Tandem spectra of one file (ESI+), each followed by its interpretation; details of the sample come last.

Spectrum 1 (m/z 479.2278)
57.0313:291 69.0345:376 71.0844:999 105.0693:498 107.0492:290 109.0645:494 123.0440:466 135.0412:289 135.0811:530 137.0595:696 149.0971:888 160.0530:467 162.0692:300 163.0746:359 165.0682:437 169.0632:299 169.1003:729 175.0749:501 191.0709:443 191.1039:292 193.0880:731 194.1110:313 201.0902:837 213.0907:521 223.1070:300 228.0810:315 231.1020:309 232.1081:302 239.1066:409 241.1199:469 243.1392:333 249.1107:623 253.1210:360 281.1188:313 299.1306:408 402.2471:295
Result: Best ion formula, uncertain: C25H35O9+. RT 8.6 min.

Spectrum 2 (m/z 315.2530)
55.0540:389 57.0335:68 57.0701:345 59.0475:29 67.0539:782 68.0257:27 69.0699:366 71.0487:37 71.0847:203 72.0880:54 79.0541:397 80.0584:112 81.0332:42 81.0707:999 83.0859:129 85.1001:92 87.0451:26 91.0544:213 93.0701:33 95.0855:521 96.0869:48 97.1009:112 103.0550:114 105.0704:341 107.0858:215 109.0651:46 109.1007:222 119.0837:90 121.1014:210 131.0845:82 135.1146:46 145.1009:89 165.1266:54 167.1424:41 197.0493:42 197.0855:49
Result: C18H35O4+; most likely C18H34O4 as [M+H]+. No structure assigned. RT 8.6 min.
Annotated peaks: 55.0540 C4H7+; 57.0335 C3H5O+; 57.0701 C4H9+; 67.0539 C5H7+; 69.0699 C5H9+; 71.0847 C5H11+; 79.0541 C6H7+; 81.0332 C5H5O+; 81.0707 C6H9+; 83.0859 C6H11+; 85.1001 C6H13+; 91.0544 C7H7+; 95.0855 C7H11+; 97.1009 C7H13+; 103.0550 C8H7+; 105.0704 C8H9+; 107.0858 C8H11+; 109.0651 C7H9O+; 109.1007 C8H13+; 121.1014 C9H13+; 131.0845 C10H11+; 145.1009 C11H13+; 165.1266 C11H17O+; 167.1424 C11H19O+

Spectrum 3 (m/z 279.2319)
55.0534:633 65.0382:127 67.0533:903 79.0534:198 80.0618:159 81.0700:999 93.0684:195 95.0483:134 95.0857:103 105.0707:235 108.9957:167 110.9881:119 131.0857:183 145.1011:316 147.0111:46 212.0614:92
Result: C18H31O2+; most likely C18H30O2 as [M+H]+. No structure assigned. RT 8.6 min.
Annotated peaks: 55.0534 C4H7+; 65.0382 C5H5+; 67.0533 C5H7+; 79.0534 C6H7+; 81.0700 C6H9+; 95.0483 C6H7O+; 95.0857 C7H11+; 105.0707 C8H9+; 131.0857 C10H11+; 145.1011 C11H13+

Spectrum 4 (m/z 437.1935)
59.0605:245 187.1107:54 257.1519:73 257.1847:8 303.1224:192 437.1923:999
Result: Composition C24H30NaO6+; not identified further. Another ion of the same compound would help confirm this. RT 8.7 min.

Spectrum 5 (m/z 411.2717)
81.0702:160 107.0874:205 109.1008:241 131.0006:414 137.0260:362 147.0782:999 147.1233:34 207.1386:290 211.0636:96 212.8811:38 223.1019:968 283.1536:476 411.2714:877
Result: Fragments with one fitting formula: 109.1008 C8H13+, 81.0702 C6H9+. RT 8.7 min.

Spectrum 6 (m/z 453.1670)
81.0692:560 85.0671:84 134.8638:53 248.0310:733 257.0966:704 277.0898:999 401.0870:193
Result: Best ion formula, uncertain: C24H30KO6+. Another ion of the same compound would help confirm this. Some main peaks are unassigned, so the spectrum may be mixed. RT 8.7 min.

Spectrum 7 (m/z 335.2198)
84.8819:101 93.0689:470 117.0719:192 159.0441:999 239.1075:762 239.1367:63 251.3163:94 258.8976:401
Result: Best ion formula, uncertain: C18H32NaO4+. RT 8.7 min.

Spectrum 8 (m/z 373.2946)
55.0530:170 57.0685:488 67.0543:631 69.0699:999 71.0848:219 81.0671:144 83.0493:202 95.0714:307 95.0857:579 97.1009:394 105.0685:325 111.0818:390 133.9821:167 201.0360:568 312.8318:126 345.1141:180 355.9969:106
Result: C21H41O5+; most likely C21H40O5 as [M+H]+. No structure assigned. RT 8.8 min.
Annotated peaks: 67.0543 C5H7+; 69.0699 C5H9+; 71.0848 C5H11+; 83.0493 C5H7O+; 95.0857 C7H11+; 97.1009 C7H13+

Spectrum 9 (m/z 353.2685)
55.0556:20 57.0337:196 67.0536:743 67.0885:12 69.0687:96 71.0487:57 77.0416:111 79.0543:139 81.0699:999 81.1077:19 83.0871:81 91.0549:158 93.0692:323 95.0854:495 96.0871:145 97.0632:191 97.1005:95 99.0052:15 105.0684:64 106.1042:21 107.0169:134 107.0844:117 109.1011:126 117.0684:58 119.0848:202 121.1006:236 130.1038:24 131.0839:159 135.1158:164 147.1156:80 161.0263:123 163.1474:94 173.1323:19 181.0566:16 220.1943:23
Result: Likely the lipid MG 18:3 (C21H36O4, [M+H]+). RT 8.8 min.
Annotated peaks: 57.0337 C3H5O+; 67.0536 C5H7+; 71.0487 C4H7O+; 79.0543 C6H7+; 81.0699 C6H9+; 91.0549 C7H7+; 93.0692 C7H9+; 95.0854 C7H11+; 97.1005 C7H13+; 107.0844 C8H11+; 109.1011 C8H13+; 119.0848 C9H11+; 121.1006 C9H13+; 135.1158 C10H15+; 147.1156 C11H15+; 163.1474 C12H19+

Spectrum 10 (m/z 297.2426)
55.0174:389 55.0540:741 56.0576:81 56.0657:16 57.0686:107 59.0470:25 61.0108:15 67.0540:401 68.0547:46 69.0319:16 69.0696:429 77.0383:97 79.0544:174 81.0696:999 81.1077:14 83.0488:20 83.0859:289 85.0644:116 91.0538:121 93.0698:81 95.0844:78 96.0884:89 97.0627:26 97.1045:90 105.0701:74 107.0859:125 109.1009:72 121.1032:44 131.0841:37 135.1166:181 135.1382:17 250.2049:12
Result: A weak lead: FA 18:2;O, C18H32O3, [M+H]+. RT 8.8 min.
Annotated peaks: 55.0174 C3H3O+; 55.0540 C4H7+; 67.0540 C5H7+; 69.0696 C5H9+; 77.0383 C6H5+; 79.0544 C6H7+; 81.0696 C6H9+; 83.0859 C6H11+; 85.0644 C5H9O+; 91.0538 C7H7+; 93.0698 C7H9+; 105.0701 C8H9+; 107.0859 C8H11+; 109.1009 C8H13+; 135.1166 C10H15+

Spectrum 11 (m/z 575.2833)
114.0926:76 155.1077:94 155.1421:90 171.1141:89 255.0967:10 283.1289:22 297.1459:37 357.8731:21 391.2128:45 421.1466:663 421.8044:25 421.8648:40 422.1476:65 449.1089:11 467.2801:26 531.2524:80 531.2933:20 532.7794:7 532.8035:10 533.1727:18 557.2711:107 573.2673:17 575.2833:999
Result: Best ion formula, uncertain: C29H44NaO10+. RT 8.8 min.
Annotated peaks: 155.1421 C10H19O+; 297.1459 C17H22NaO3+; 421.1466 C19H26NaO9+; 557.2711 C29H42NaO9+; 575.2833 precursor

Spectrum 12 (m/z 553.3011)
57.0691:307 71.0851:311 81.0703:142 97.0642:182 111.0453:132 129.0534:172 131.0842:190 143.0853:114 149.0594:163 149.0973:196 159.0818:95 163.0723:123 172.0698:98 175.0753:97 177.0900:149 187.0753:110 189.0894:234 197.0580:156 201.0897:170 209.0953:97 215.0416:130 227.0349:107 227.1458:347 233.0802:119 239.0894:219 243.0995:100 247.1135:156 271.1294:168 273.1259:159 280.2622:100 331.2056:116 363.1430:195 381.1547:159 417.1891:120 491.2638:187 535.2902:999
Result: Best ion formula, uncertain: C29H45O10+. This scan alone may not settle the call. RT 8.8 min.
Annotated peaks: 57.0691 C4H9+; 71.0851 C5H11+; 81.0703 C6H9+; 97.0642 C6H9O+; 143.0853 C11H11+; 149.0594 C9H9O2+; 175.0753 C11H11O2+; 177.0900 C11H13O2+; 187.0753 C12H11O2+; 209.0953 C15H13O+; 233.0802 C13H13O4+; 363.1430 C19H23O7+; 381.1547 C19H25O8+; 491.2638 C27H39O8+; 535.2902 C29H43O9+

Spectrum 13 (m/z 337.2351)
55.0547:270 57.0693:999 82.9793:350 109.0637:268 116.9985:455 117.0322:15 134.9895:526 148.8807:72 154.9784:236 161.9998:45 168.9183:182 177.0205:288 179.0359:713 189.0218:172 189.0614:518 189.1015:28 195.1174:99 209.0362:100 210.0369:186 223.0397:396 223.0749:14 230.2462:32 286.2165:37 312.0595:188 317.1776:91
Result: Composition C18H34NaO4+; not identified further. Another ion of the same compound would help confirm this. Some main peaks are unassigned, so the spectrum may be mixed. RT 8.8 min.

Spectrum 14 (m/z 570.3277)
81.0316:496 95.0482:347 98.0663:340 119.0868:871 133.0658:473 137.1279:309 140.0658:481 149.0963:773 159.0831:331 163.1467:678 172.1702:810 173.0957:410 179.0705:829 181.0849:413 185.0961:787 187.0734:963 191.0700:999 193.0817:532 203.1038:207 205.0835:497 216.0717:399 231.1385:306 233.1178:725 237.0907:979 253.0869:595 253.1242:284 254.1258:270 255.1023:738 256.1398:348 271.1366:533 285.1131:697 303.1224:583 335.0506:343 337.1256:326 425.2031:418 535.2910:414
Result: Best ion formula, uncertain: C29H48NO10+. Another ion of the same compound would help confirm this. RT 8.9 min.

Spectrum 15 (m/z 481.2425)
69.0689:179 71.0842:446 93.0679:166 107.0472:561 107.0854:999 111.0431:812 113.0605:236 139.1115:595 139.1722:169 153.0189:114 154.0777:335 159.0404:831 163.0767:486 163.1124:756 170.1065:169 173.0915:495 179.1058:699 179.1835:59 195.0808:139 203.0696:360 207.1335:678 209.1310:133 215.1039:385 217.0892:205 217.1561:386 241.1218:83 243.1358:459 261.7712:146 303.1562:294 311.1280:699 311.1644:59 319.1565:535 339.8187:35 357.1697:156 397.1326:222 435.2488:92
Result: Fragments with one fitting formula: 173.0915 C7H13N2O3+, 139.1115 C9H15O+, 107.0854 C8H11+. RT 8.9 min.

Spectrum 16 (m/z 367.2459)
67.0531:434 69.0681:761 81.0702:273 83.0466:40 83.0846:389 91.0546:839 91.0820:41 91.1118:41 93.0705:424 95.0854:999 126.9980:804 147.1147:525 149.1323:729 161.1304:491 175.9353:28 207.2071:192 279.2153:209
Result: Best ion formula, uncertain: C19H36NaO5+. RT 9.0 min.
Candidates for C19H36O5 [M+Na]+, with the chance of each: bempedoic acid, CC(C)(CCCCCC(O)CCCCCC(C)(C)C(=O)O)C(=O)O (0.15); not listed (0.85)
Annotated peaks: 81.0702 C6H9+; 83.0466 C3H8NaO+; 83.0846 C6H11+; 91.0546 C7H7+; 93.0705 C7H9+; 95.0854 C7H11+; 149.1323 C11H17+; 279.2153 C14H31O5+

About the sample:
Organism or sample type: Austrobuxus carunculatus
Preparation in this study: Fruit extracted with ethyl acetate; Agilent 6540 Q-TOF LC-MS/MS, DDA, positive ionisation.
Sample: extract: ethyl acetate; method: Agilent 6540 Q-TOF, DDA, positive mode; material: fruit
Study: Austrobuxus carunculatus submission
Keywords: Plant, Austrobuxus, Natural Product, Picrodendraceae
MassIVE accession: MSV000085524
